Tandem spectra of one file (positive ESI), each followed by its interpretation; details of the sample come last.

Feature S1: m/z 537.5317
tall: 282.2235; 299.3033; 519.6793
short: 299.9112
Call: Best ion formula, uncertain: C34H69N2O2+. This scan alone may not settle the call. Observed at 57.4 min.

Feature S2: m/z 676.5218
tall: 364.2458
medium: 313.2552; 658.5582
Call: Best ion formula, uncertain: C37H75NO7P+. This scan alone may not settle the call. Observed at 57.5 min.

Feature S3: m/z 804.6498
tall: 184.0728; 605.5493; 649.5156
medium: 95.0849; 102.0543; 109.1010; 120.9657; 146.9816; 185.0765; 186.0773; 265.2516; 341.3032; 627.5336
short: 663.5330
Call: Low-mass fragments fit 109.1010 C8H13+, 102.0543 C4H8NO2+, 95.0849 C7H11+. No formula scored well. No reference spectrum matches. Observed at 57.5 min.

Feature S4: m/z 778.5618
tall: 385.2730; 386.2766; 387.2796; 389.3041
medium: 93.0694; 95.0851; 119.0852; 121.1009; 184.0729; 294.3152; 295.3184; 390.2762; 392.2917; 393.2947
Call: Low-mass fragments fit 121.1009 C9H13+, 119.0852 C9H11+, 95.0851 C7H11+, 93.0694 C7H9+. No formula scored well. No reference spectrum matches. Observed at 57.7 min.

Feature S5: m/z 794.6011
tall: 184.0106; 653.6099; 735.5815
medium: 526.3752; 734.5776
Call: Best ion formula, uncertain: C46H85NO7P+. Much of the strong signal is not assigned to this ion. Observed at 57.7 min.

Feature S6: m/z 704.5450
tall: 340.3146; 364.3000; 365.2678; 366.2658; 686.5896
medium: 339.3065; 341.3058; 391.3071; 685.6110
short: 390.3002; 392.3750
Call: Best ion formula, uncertain: C39H77NO7P+. What was isolated is the M+2 isotope of that ion. Observed at 57.7 min.

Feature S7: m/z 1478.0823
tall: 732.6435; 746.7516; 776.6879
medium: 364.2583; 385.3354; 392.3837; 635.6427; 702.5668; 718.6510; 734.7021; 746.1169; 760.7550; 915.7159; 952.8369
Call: Composition C82H156N2NaO14P2+; not identified further. This ion alone may not settle the call. Much of the strong signal is not assigned to this ion. Observed at 57.8 min.

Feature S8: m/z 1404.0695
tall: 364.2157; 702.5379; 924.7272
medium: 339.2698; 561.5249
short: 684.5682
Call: Best ion formula, uncertain: C78H153N2O14P2+. This ion alone may not settle the call. Much of the strong signal is not assigned to this ion. Observed at 57.8 min.

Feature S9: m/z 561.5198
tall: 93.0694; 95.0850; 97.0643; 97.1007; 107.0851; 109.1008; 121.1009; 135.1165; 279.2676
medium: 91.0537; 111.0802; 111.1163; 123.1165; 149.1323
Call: Likely formula C37H68O3 ([M+H]+, ion C37H69O3+). Observed at 57.8 min.
Peak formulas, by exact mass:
91.0537 C7H7+
93.0694 C7H9+
95.0850 C7H11+
97.0643 C6H9O+
97.1007 C7H13+
107.0851 C8H11+
109.1008 C8H13+
111.0802 C7H11O+
111.1163 C8H15+
121.1009 C9H13+
123.1165 C9H15+
135.1165 C10H15+
149.1323 C11H17+
279.2676 C19H35O+

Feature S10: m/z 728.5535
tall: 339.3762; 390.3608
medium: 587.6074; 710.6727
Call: A weak lead: PE 36:1, C41H80NO8P, [M+H-H2O]+. Observed at 57.9 min.

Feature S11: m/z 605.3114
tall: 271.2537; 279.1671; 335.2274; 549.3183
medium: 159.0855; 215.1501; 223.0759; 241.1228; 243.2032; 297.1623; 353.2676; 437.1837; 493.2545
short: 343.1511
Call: Composition C33H51O6P2+; not identified further. This scan alone may not settle the call. Observed at 58.0 min.

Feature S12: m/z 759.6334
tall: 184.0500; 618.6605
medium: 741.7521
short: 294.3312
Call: A weak lead: PE-Cer 41:1;O2, C43H87N2O6P, [M+H]+. This scan alone may not settle the call. Observed at 58.0 min.

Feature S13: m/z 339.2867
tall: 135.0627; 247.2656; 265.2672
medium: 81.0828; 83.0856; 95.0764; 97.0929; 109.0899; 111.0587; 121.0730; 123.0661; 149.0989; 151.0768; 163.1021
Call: Composition C21H39O3+; not identified further. This scan alone may not settle the call. Much of the strong signal is not assigned to this ion. Observed at 58.0 min.

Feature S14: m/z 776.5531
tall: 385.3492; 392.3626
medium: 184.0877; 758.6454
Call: Composition C45H79NO7P+; not identified further. Likely class: Glycerophospholipids. This scan alone may not settle the call. Observed at 58.1 min.

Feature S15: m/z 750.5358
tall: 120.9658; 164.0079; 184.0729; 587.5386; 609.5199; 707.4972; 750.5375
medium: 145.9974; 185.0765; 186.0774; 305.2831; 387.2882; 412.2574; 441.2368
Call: Composition C41H78NNaO7P+; not identified further. Likely class: Glycerophospholipids. This scan alone may not settle the call. Observed at 58.1 min.
Peak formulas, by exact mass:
145.9974 C2H6NNaO3P+
164.0079 C2H8NNaO4P+
305.2831 C21H37O+
387.2882 C25H39O3+
412.2574 C20H40NNaO4P+
441.2368 C21H39NaO6P+
587.5386 C39H71O3+
609.5199 C39H70NaO3+
707.4972 C39H73NaO7P+
750.5375 C41H78NNaO7P+ precursor

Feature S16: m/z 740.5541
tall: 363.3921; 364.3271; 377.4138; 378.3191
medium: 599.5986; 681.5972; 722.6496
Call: Composition C42H79NO7P+; not identified further. This scan alone may not settle the call. Observed at 58.2 min.

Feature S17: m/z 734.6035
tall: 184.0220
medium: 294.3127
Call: Best ion formula, uncertain: C41H85NO7P+. This scan alone may not settle the call. Much of the strong signal is not assigned to this ion. Observed at 58.2 min.

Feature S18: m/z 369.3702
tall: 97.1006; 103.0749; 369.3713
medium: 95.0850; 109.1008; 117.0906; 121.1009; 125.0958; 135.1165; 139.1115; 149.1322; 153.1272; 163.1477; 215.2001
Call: Best ion formula, uncertain: C24H49O2+. Likely class: Fatty Acyls. Observed at 58.2 min.
Peak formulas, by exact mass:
95.0850 C7H11+
97.1006 C7H13+
103.0749 C5H11O2+
109.1008 C8H13+
117.0906 C6H13O2+
121.1009 C9H13+
125.0958 C8H13O+
135.1165 C10H15+
139.1115 C9H15O+
149.1322 C11H17+
153.1272 C10H17O+
163.1477 C12H19+
215.2001 C13H27O2+
369.3713 C24H49O2+ precursor

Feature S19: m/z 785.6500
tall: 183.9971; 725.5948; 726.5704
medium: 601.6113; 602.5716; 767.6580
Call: Composition C45H90N2O6P+; not identified further. This scan alone may not settle the call. Observed at 58.2 min.

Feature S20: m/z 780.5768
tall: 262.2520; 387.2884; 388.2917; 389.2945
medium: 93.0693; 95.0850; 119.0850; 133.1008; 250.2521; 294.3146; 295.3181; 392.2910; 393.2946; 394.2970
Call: Best ion formula, uncertain: C45H81NO7P+. What was isolated is the M+2 isotope of that ion. Observed at 58.5 min.

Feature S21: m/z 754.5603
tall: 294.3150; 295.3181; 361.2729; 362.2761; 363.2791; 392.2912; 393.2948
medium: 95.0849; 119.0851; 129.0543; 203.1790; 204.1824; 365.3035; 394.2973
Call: Low-mass fragments fit 129.0543 C6H9O3+, 119.0851 C9H11+, 95.0849 C7H11+. No formula scored well. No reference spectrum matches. Observed at 58.5 min.

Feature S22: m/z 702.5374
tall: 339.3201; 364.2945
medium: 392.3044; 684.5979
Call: Best ion formula, uncertain: C39H77NO7P+. This scan alone may not settle the call. Observed at 58.6 min.

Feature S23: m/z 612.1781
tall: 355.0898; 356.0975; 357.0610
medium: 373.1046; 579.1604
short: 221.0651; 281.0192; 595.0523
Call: Likely siloxane background ion. This scan alone may not settle the call. Observed at 58.7 min.

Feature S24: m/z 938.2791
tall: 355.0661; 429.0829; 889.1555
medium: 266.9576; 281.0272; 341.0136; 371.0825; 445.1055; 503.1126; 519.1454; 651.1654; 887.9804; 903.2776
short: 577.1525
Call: Likely siloxane background ion. This scan alone may not settle the call. Observed at 58.8 min.

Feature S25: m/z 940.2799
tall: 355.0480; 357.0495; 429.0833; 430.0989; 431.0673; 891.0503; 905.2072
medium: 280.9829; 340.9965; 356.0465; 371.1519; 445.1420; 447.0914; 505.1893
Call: Likely siloxane background ion. This scan alone may not settle the call. Observed at 58.8 min.

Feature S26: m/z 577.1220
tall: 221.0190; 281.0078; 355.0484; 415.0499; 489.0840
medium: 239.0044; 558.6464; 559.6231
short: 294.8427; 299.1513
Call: Likely siloxane background ion. This scan alone may not settle the call. Observed at 58.8 min.

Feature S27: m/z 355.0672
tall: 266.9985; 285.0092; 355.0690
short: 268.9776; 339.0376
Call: Likely siloxane background ion. Observed at 58.8 min.

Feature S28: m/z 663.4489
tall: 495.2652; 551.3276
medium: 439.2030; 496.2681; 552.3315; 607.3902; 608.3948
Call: [M+H]+ of C42H63O4P, probably Tris(2,4-di-tert-butylphenyl)phosphate, CC(C)(C)c1ccc(OP(=O)(Oc2ccc(C(C)(C)C)cc2C(C)(C)C)Oc2ccc(C(C)(C)C)cc2C(C)(C)C)c(C(C)(C)C)c1. Likely class: Organic phosphoric acids and derivatives. Observed at 58.8 min.
Chance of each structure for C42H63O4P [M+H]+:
Tris(2,4-di-tert-butylphenyl)phosphate, CC(C)(C)c1ccc(OP(=O)(Oc2ccc(C(C)(C)C)cc2C(C)(C)C)Oc2ccc(C(C)(C)C)cc2C(C)(C)C)c(C(C)(C)C)c1: 0.83
other: 0.17
Peak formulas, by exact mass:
439.2030 C26H32O4P+
495.2652 C30H40O4P+
551.3276 C34H48O4P+
607.3902 C38H56O4P+

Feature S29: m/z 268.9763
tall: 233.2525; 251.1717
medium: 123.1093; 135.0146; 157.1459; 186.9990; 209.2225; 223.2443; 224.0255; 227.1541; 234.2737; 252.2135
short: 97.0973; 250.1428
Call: Likely inorganic or metal-containing ion. This scan alone may not settle the call. Observed at 58.8 min.

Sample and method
Organism: Homo sapiens
Instrument: LTQ Orbitrap Velos
Preparation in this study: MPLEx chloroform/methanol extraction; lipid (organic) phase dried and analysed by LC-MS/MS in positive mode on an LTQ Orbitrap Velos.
Sample: treatment: MERS-CoV delta35 mutant infection; method: lipidomics, positive mode; time: 3 hours; material: Calu-3 2B4 cells
Data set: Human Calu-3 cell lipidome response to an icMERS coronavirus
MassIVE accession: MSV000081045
